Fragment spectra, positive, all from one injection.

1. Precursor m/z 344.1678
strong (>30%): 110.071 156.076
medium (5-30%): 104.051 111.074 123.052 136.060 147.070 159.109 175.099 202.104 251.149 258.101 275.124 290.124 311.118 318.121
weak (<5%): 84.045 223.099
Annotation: Ranked ion formulas (unconfirmed): C14H27NNaO7+ (64% of fragment height). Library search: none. Retention time: 2.5 min.

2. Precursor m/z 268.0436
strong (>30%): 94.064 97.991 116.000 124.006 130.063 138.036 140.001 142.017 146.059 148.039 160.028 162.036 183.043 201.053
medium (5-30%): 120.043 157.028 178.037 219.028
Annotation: Formula: undetermined. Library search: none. Retention time: 2.9 min.

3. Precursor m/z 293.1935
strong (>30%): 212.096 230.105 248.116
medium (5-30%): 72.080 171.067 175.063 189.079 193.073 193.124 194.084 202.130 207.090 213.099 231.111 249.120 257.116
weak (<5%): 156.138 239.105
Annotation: Mass differences fit C3H9NO2 to 202.130. Small ions: 72.080 C4H10N+. Formula: undetermined. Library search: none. Retention time: 3.7 min.

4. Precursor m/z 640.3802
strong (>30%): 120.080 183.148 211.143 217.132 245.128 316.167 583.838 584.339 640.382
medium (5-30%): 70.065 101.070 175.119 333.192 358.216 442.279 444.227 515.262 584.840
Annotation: Small ions: 120.080 C8H10N+, 101.070 C4H9N2O+, 70.065 C4H8N+. Often a marker: 120.080 (phenylalanine immonium), 70.065 (proline immonium); isomers are possible. Formula: undetermined. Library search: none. Retention time: 3.7 min.

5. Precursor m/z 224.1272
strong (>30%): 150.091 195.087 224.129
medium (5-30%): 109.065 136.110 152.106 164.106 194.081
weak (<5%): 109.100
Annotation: Ion formula probably C12H18NO3+. Retention time: 3.9 min.
Annotated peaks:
  109.065 C7H9O+
  109.100 C8H13+
  150.091 C9H12NO+
  152.106 C9H14NO+
  164.106 C10H14NO+
  194.081 C10H12NO3+
  224.129 C12H18NO3+ (precursor)

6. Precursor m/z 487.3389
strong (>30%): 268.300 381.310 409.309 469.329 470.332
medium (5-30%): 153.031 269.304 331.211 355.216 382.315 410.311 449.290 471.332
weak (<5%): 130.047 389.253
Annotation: Ion formula probably C30H47O5+. The call may need more than this one scan. Retention time: 7.4 min.
Annotated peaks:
  381.310 C27H41O+
  409.309 C28H41O2+
  469.329 C30H45O4+

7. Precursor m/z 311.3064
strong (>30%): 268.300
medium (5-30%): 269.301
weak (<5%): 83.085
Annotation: Ion formula probably C19H39N2O+. Retention time: 8.1 min.
Annotated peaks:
  268.300 C18H38N+

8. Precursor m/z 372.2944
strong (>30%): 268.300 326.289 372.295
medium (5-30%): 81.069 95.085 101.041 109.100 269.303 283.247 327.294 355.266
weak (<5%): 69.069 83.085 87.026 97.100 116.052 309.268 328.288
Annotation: Mass differences fit NH3 to 355.266, CH2O2 to 326.289. Small ions: 109.100 C8H13+, 95.085 C7H11+, 81.069 C6H9+. Formula: undetermined. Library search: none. Retention time: 8.1 min.

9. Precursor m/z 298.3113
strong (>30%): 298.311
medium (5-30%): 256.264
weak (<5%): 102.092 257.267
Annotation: Likely formula C19H39NO ([M+H]+, ion C19H40NO+). Likely class: Fatty Acyls. Retention time: 8.8 min.
Candidates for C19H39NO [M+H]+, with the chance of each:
  Hexadecanoic acid propylamide, CCCCCCCCCCCCCCCC(=O)NCCC 15%
  Palmitoylisopropylamide, CCCCCCCCCCCCCCCC(=O)NC(C)C 9%
  not listed 76%
Annotated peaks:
  102.092 C5H12NO+
  256.264 C16H34NO+
  298.311 C19H40NO+ (precursor)

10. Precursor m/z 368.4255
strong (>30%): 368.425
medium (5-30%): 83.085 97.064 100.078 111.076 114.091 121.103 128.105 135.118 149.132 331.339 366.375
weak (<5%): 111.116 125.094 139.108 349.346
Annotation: Small ions: 149.132 C11H17+, 111.116 C8H15+, 83.085 C6H11+. Formula: undetermined. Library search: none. Retention time: 9.8 min.

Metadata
Sample origin: Mus musculus
MS platform: impact
Method: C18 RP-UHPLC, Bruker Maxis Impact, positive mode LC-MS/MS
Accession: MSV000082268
